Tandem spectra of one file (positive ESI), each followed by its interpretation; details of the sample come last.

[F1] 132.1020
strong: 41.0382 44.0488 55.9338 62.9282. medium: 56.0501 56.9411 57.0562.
Tentative composition C6H14NO2+. Some main peaks are unassigned, so the spectrum may be mixed. RT 73 s.

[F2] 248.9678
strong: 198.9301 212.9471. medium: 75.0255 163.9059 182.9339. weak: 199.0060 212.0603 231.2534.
Reads as inorganic or metal-containing ion. RT 74 s.

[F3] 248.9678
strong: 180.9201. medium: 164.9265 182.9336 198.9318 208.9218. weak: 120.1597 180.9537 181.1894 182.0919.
Reads as inorganic or metal-containing ion. RT 74 s.

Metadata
MS platform: 6545 Q-TOF LC/MS
This injection: run type: blank
Project: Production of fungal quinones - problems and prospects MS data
